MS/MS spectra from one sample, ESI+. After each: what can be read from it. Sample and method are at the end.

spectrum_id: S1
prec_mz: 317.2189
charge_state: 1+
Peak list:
MZ 100.0394 INT 53 = C4H6NO2+
MZ 100.0758 INT 428 = C5H10NO+
MZ 102.0915 INT 261 = C5H12NO+
MZ 116.0708 INT 59 = C5H10NO2+
MZ 119.1181 INT 374 = C5H15N2O+
MZ 126.0550 INT 45 = C6H8NO2+
MZ 153.1025 INT 197 = C8H13N2O+
MZ 154.0865 INT 60 = C8H12NO2+
MZ 158.0815 INT 280 = C7H12NO3+
MZ 158.0919 INT 51 = C6H12N3O2+
MZ 159.0278 INT 57
MZ 168.0659 INT 48 = C8H10NO3+
MZ 175.1194 INT 46 = C6H15N4O2+
MZ 181.0974 INT 133
MZ 199.1080 INT 1000 = C9H15N2O3+
MZ 200.1113 INT 62
MZ 201.1034 INT 54
MZ 201.1236 INT 517 = C9H17N2O3+
MZ 317.2185 INT 445 = C14H29N4O4+ (precursor)
ID: Likely formula C14H28N4O4 ([M+H]+, ion C14H29N4O4+). Observed at 51 s.
Possible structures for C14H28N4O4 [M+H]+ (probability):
NCCCCCN(O)C(=O)CCC(=O)NCCCCC=NO (in silico): 0.22
something else: 0.78

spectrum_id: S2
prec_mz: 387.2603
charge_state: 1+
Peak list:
MZ 110.0966 INT 65 = C7H12N+
MZ 116.0708 INT 51 = C5H10NO2+
MZ 127.1232 INT 71 = C7H15N2+
MZ 129.1023 INT 61 = C6H13N2O+
MZ 130.0501 INT 64 = C5H8NO3+
MZ 140.1071 INT 34 = C8H14NO+
MZ 142.0865 INT 39 = C7H12NO2+
MZ 147.0767 INT 55 = C5H11N2O3+
MZ 150.0916 INT 59 = C9H12NO+
MZ 155.1180 INT 117 = C8H15N2O+
MZ 168.1023 INT 94 = C9H14NO2+
MZ 173.0923 INT 56 = C7H13N2O3+
MZ 184.0973 INT 36 = C9H14NO3+
MZ 185.1287 INT 158 = C9H17N2O2+
MZ 203.1393 INT 225 = C9H19N2O3+
MZ 213.1239 INT 54 = C10H17N2O3+
MZ 215.1397 INT 50 = C10H19N2O3+
MZ 226.1554 INT 60 = C11H20N3O2+
MZ 230.1137 INT 46 = C9H16N3O4+
MZ 244.1656 INT 41 = C11H22N3O3+
MZ 267.1344 INT 79
MZ 285.1449 INT 270 = C13H21N2O5+
MZ 287.2445 INT 235 = C14H31N4O2+
MZ 326.2077 INT 97 = C16H28N3O4+ loss of C2H7NO
MZ 343.2345 INT 187 = C16H31N4O4+ loss of C2H4O
MZ 352.0820 INT 33
MZ 369.2506 INT 44 = C18H33N4O4+ loss of H2O
MZ 387.2605 INT 1000 = C18H35N4O5+ (precursor)
ID: Tentatively NCCCCCNC(=O)CCC(=O)NCCCCCNC(=O)CCC(=O)O (C18H34N4O5, [M+H]+). Observed at 40 s.
Possible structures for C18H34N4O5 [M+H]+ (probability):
NCCCCCNC(=O)CCC(=O)NCCCCCNC(=O)CCC(=O)O: 0.51
something else: 0.49

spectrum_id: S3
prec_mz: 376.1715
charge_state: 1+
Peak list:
MZ 101.0710 INT 46 = C4H9N2O+
MZ 129.0659 INT 69 = C5H9N2O2+
MZ 129.1023 INT 44 = C6H13N2O+
MZ 130.0500 INT 80 = C5H8NO3+
MZ 148.0605 INT 287 = C5H10NO4+
MZ 155.1182 INT 41 = C8H15N2O+
MZ 183.1131 INT 96 = C9H15N2O2+
MZ 201.1235 INT 1000 = C9H17N2O3+
MZ 202.1268 INT 68
MZ 229.1186 INT 215 = C10H17N2O4+
MZ 243.1343 INT 64 = C11H19N2O4+
MZ 341.1713 INT 41
ID: [M+H]+ of C15H25N3O8; a weak lead is Asp-Leu-Glu, CC(C)CC(NC(=O)C(N)CC(=O)O)C(=O)NC(CCC(=O)O)C(=O)O or something close to it. Observed at 42 s.
Possible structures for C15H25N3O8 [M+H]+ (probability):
Asp-Ile-Glu, CCC(C)C(NC(=O)C(N)CC(=O)O)C(=O)NC(CCC(=O)O)C(=O)O: 0.11
Asp-Leu-Glu, CC(C)CC(NC(=O)C(N)CC(=O)O)C(=O)NC(CCC(=O)O)C(=O)O: 0.09
CC(C)CC(NC(=O)CC(N)C(=O)O)C(=O)NC(CCC(=O)O)C(=O)O (in silico): 0.04
something else: 0.76

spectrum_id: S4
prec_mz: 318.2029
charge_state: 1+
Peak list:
MZ 100.0758 INT 182 = C5H10NO+
MZ 102.0915 INT 80 = C5H12NO+
MZ 119.1181 INT 124 = C5H15N2O+
MZ 129.1024 INT 46 = C6H13N2O+
MZ 154.0865 INT 57 = C8H12NO2+
MZ 182.0815 INT 82
MZ 200.0919 INT 1000 = C9H14NO4+
MZ 201.0952 INT 47
MZ 201.1235 INT 157 = C9H17N2O3+
MZ 318.2028 INT 305 = C14H28N3O5+ (precursor)
ID: Likely formula C14H27N3O5 ([M+H]+, ion C14H28N3O5+). Observed at 39 s.
Possible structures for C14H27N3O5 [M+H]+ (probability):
NCCCCCN(O)C(=O)CCC(=O)NCCCCC(=O)O (in silico): 0.13
CC(C)C(NC(=O)CCC(=O)N(O)CCCCCN)C(=O)O (in silico): 0.03
something else: 0.84

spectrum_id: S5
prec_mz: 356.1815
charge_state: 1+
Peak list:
MZ 116.0708 INT 265 = C5H10NO2+
MZ 129.1024 INT 142 = C6H13N2O+
MZ 130.0865 INT 134 = C6H12NO2+
MZ 147.1130 INT 45 = C6H15N2O2+
MZ 153.1389 INT 44 = C9H17N2+
MZ 178.0726 INT 168
MZ 181.1337 INT 54 = C10H17N2O+
MZ 183.1130 INT 500 = C9H15N2O2+
MZ 195.1132 INT 90 = C10H15N2O2+
MZ 209.1288 INT 83 = C11H17N2O2+
MZ 211.1080 INT 246 = C10H15N2O3+
MZ 224.0781 INT 1000
MZ 225.0820 INT 55
MZ 239.1029 INT 604 = C11H15N2O4+
MZ 240.1347 INT 47 = C11H18N3O3+
MZ 241.1185 INT 114 = C11H17N2O4+
MZ 259.1292 INT 400 = C11H19N2O5+ loss of C5H7NO
MZ 271.0377 INT 116
MZ 289.0485 INT 157
MZ 315.0642 INT 95
MZ 338.1714 INT 70 = C16H24N3O5+ loss of H2O
MZ 356.1817 INT 416 = C16H26N3O6+ (precursor)
ID: Likely formula C16H25N3O6 ([M+H]+, ion C16H26N3O6+). Observed at 41 s.

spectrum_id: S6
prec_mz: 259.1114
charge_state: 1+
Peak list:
MZ 104.1071 INT 31 = C5H14NO+
MZ 112.1122 INT 55 = C7H14N+
MZ 116.0530 INT 49 = C5H10NS+
MZ 116.0707 INT 30 = C5H10NO2+
MZ 120.0809 INT 39 = C8H10N+
MZ 129.1023 INT 67 = C6H13N2O+
MZ 130.0501 INT 44 = C5H8NO3+
MZ 130.0863 INT 34 = C6H12NO2+
MZ 132.1021 INT 54 = C6H14NO2+
MZ 146.0448 INT 36
MZ 146.0812 INT 47 = C6H12NO3+
MZ 154.9420 INT 36
MZ 156.1022 INT 264 = C8H14NO2+
MZ 158.0927 INT 46
MZ 162.0586 INT 200 = C6H12NO2S+ loss of C5H7NO
MZ 170.0273 INT 55 = C7H8NO2S+ loss of C4H11NO
MZ 172.9525 INT 72
MZ 173.1287 INT 48 = C8H17N2O2+ loss of C3H2OS
MZ 175.0869 INT 46 = C10H11N2O+ loss of CH8O2S
MZ 175.1192 INT 61
MZ 185.1107 INT 40 = C9H17N2S+ loss of C2H2O3
MZ 195.9684 INT 46
MZ 211.1080 INT 77 = C10H15N2O3+ loss of CH4S
MZ 213.1235 INT 60 = C10H17N2O3+ loss of CH2S
MZ 219.1342 INT 44
MZ 231.1495 INT 57
MZ 242.1501 INT 45
MZ 259.1114 INT 1000 = C11H19N2O3S+ (precursor)
ID: Tentative composition C11H19N2O3S+. The call may need more than this one scan. Observed at 40 s.
Possible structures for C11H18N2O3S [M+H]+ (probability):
COC(=O)CCCCC1SCC2NC(=O)NC21: 0.39
something else: 0.61

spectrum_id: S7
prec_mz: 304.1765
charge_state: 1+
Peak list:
MZ 132.1020 INT 38 = C6H14NO2+
MZ 145.0609 INT 24
MZ 173.0558 INT 25
MZ 187.1442 INT 137 = C9H19N2O2+
MZ 217.1339 INT 36 = C13H17N2O+ loss of C2H5N3O
MZ 240.1344 INT 33
MZ 244.1447 INT 46 = C14H18N3O+ loss of CH4N2O
MZ 245.1287 INT 517 = C14H17N2O2+ loss of CH5N3
MZ 246.1322 INT 38
MZ 287.1505 INT 162 = C15H19N4O2+ loss of NH3
MZ 304.1770 INT 1000 = C15H22N5O2+ (precursor)
ID: [M+H]+ of C15H21N5O2; a weak lead is N=C(N)NCCCC1NC(=O)C(Cc2ccccc2)NC1=O or something close to it. Likely class: Carboxylic acids and derivatives. Observed at 58 s.
Possible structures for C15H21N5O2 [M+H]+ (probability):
N=C(N)NCCCC1NC(=O)C(Cc2ccccc2)NC1=O: 0.63
something else: 0.37

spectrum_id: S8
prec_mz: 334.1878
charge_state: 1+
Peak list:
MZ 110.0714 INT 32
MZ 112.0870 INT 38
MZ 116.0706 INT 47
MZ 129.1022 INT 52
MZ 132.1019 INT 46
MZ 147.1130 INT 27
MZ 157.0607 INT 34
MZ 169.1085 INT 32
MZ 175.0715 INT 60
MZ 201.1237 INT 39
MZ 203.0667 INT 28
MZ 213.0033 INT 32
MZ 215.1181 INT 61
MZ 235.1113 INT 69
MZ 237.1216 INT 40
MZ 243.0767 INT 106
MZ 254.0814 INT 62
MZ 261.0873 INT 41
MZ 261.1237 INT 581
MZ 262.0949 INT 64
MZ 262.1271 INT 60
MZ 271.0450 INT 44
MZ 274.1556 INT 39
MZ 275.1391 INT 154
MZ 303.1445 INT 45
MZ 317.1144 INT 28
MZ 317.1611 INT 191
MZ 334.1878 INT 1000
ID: Neutral losses: NH3 to 317.1611. Tentative formulas, best first: C16H24N5O3+ 0.61. The first would be C16H23N5O3 as [M+H]+. Assuming C16H24N5O3+: fragments: 317.1611 C16H21N4O3+, 275.1391 C15H19N2O3+, 274.1556 C15H20N3O2+, 261.1237 C14H17N2O3+, 215.1181 C13H15N2O+, 201.1237 C9H17N2O3+, 169.1085 C7H13N4O+, 157.0607 C6H9N2O3+, 147.1130 C6H15N2O2+, 132.1019 C6H14NO2+, 129.1022 C6H13N2O+, 116.0706 C5H10NO2+, 112.0870 C5H10N3+, 110.0714 C5H8N3+. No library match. Observed at 41 s.

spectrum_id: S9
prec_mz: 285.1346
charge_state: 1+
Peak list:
MZ 110.0714 INT 146 = C5H8N3+
MZ 120.0809 INT 29 = C8H10N+
MZ 133.0861 INT 6
MZ 138.0663 INT 12 = C6H8N3O+
MZ 166.0613 INT 97 = C7H8N3O2+
MZ 212.1184 INT 107 = C13H14N3+ loss of C2H3NO2
MZ 213.1219 INT 6
MZ 224.1186 INT 6 = C14H14N3+ loss of CH3NO2
MZ 239.1491 INT 10
MZ 240.1134 INT 16 = C14H14N3O+ loss of CH3NO
MZ 244.9512 INT 28
MZ 257.1400 INT 142 = C14H17N4O+ loss of CO
MZ 258.1439 INT 9
MZ 268.1084 INT 73 = C15H14N3O2+ loss of NH3
MZ 285.1349 INT 1000 = C15H17N4O2+ (precursor)
ID: [M+H]+ of C15H16N4O2; a weak lead is CYCLO(-HIS-PHE), O=C1NC(Cc2cnc[nH]2)C(=O)NC1Cc1ccccc1 or something close to it. Likely class: Carboxylic acids and derivatives. Observed at 54 s.
Possible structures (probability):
CYCLO(-HIS-PHE), O=C1NC(Cc2cnc[nH]2)C(=O)NC1Cc1ccccc1 as [M+H]+: 0.65
Phe-his, NC(Cc1ccccc1)C(=O)NC(Cc1cnc[nH]1)C(=O)O as [M+H-H2O]+: 0.07
something else: 0.28

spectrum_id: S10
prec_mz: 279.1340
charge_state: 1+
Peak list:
MZ 102.0550 INT 9 = C4H8NO2+
MZ 104.0529 INT 12
MZ 110.0713 INT 10
MZ 116.0707 INT 45 = C5H10NO2+
MZ 120.0810 INT 58 = C8H10N+
MZ 123.0805 INT 9 = C8H11O+
MZ 129.1023 INT 15 = C6H13N2O+
MZ 132.0657 INT 88 = C5H10NO3+
MZ 136.0759 INT 55 = C8H10NO+
MZ 149.0235 INT 20 = C8H5O3+
MZ 156.0769 INT 9
MZ 164.0709 INT 17 = C9H10NO2+
MZ 165.0548 INT 27 = C9H9O3+
MZ 172.9524 INT 9
MZ 182.0814 INT 110 = C9H12NO3+ loss of C5H7NO
MZ 188.0379 INT 18
MZ 208.0972 INT 10 = C11H14NO3+ loss of C3H5NO
MZ 214.9632 INT 9
MZ 215.9120 INT 28
MZ 216.0330 INT 11
MZ 219.0766 INT 11 = C11H11N2O3+ loss of C3H8O
MZ 233.0924 INT 19 = C12H13N2O3+ loss of C2H6O
MZ 233.1287 INT 112 = C13H17N2O2+ loss of CH2O2
MZ 233.9222 INT 19
MZ 237.1212 INT 22
MZ 261.0869 INT 14
MZ 261.1238 INT 37 = C14H17N2O3+ loss of H2O
MZ 279.1343 INT 1000 = C14H19N2O4+ (precursor)
ID: [M+H]+ of C14H18N2O4; a weak lead is prolyltyrosine, O=C(O)C(Cc1ccc(O)cc1)NC(=O)C1CCCN1 or something close to it. Likely class: Carboxylic acids and derivatives. Observed at 44 s.
Possible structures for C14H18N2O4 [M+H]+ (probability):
prolyltyrosine, O=C(O)C(Cc1ccc(O)cc1)NC(=O)C1CCCN1: 0.29
something else: 0.71

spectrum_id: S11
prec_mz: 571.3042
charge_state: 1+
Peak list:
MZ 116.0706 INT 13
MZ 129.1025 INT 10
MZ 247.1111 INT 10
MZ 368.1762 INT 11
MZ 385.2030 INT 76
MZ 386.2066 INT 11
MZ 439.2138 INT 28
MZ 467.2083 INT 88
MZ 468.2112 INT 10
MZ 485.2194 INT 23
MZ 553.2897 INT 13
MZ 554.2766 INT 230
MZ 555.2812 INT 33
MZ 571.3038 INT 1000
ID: By mass alone: 116.0706 C5H10NO2+. No formula scored well. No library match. Observed at 43 s.

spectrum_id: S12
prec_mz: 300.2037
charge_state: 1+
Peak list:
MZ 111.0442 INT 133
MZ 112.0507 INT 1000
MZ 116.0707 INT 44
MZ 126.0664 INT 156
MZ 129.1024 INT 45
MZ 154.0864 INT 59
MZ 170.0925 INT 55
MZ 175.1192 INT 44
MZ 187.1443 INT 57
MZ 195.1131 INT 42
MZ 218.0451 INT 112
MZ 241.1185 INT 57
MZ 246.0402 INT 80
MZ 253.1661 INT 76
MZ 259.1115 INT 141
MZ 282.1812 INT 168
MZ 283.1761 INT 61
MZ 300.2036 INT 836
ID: By mass alone: 170.0925 C7H12N3O2+, 126.0664 C5H8N3O+, 112.0507 C4H6N3O+. Tentative formulas, best first: C13H26N5O3+ 0.45. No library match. Observed at 39 s.

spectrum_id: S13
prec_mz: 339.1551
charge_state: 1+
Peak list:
MZ 102.0915 INT 1000 = C5H12NO+
MZ 110.0715 INT 103
MZ 114.0187 INT 56 = C4H4NO3+
MZ 137.0459 INT 106
MZ 138.0553 INT 70 = C7H8NO2+
MZ 156.0771 INT 150
MZ 158.1179 INT 572 = C8H16NO2+
MZ 182.0451 INT 174 = C8H8NO4+
MZ 216.0658 INT 53
MZ 283.1293 INT 67 = C13H19N2O5+ loss of C3H4O
MZ 294.0977 INT 50 = C14H16NO6+ loss of C2H7N
MZ 295.1656 INT 358 = C15H23N2O4+ loss of CO2
MZ 304.0818 INT 62
MZ 339.1552 INT 147 = C16H23N2O6+ (precursor)
ID: Likely formula C16H22N2O6 ([M+H]+, ion C16H23N2O6+). Likely class: Carboxylic acids and derivatives. This scan alone may not settle the call. Observed at 57 s.

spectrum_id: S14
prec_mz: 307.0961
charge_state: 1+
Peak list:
MZ 102.0551 INT 252 = C4H8NO2+
MZ 104.0530 INT 1000 = C4H10NS+
MZ 116.0344 INT 63 = C4H6NO3+
MZ 129.1023 INT 68 = C6H13N2O+
MZ 130.0501 INT 313 = C5H8NO3+
MZ 134.0449 INT 320 = C4H8NO4+
MZ 146.0636 INT 876 = C6H12NOS+
MZ 148.0606 INT 648 = C5H10NO4+
MZ 160.0429 INT 63 = C6H10NO2S+
MZ 174.0586 INT 275 = C7H12NO2S+
MZ 246.1325 INT 46
MZ 247.1351 INT 205
MZ 261.0900 INT 48 = C10H17N2O4S+ loss of CH2O2
MZ 289.0857 INT 82 = C11H17N2O5S+ loss of H2O
MZ 289.1564 INT 50
ID: [M+H]+ of C11H18N2O6S; a weak lead is CSCCC(NC(=O)C(CC(=O)O)NC(C)=O)C(=O)O or something close to it. Observed at 55 s.

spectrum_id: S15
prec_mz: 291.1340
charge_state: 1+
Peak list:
MZ 110.0713 INT 19
MZ 112.0758 INT 58 = C6H10NO+
MZ 113.0792 INT 21
MZ 116.0708 INT 34 = C5H10NO2+
MZ 128.0707 INT 104 = C6H10NO2+
MZ 129.1023 INT 29 = C6H13N2O+
MZ 130.0865 INT 19 = C6H12NO2+
MZ 146.0450 INT 31 = C5H8NO4+
MZ 148.0759 INT 89 = C9H10NO+
MZ 158.0602 INT 21 = C10H8NO+
MZ 160.0760 INT 79 = C10H10NO+
MZ 173.1288 INT 85
MZ 181.0973 INT 36 = C9H13N2O2+
MZ 194.0814 INT 138 = C10H12NO3+ loss of C5H7NO
MZ 199.0865 INT 22 = C12H11N2O+ loss of C3H8O3
MZ 201.1026 INT 36 = C12H13N2O+ loss of C3H6O3
MZ 217.1340 INT 32 = C13H17N2O+ loss of C2H2O3
MZ 221.0925 INT 24 = C11H13N2O3+ loss of C4H6O
MZ 227.9388 INT 21
MZ 245.0926 INT 176 = C13H13N2O3+ loss of C2H6O
MZ 245.1499 INT 46
MZ 246.0972 INT 23
MZ 247.1085 INT 25 = C13H15N2O3+ loss of C2H4O
MZ 249.0851 INT 30
MZ 268.8914 INT 22
MZ 272.1034 INT 20
MZ 275.1392 INT 19
MZ 291.1342 INT 1000 = C15H19N2O4+ (precursor)
ID: Likely formula C15H18N2O4 ([M+H]+, ion C15H19N2O4+). This scan alone may not settle the call. Observed at 38 s.
Possible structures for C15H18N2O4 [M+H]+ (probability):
2-(butanoylamino)-3-(5-hydroxy-1H-indol-3-yl)propanoic acid, CCCC(=O)NC(Cc1c[nH]c2ccc(O)cc12)C(=O)O: 0.23
something else: 0.77

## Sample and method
Organism: Flavobacterium sp. FV08
Mass spectrometer: Q Exactive
Run details: extract: methanol-water (1:1); method: C18 reverse phase, positive mode, Q Exactive; material: culture supernatant; strain: Flavobacterium sp. FV08; medium: R2A
Data set: Populus trees 153 microbial isolates
Keywords: Populus tree, Plant-microbiome
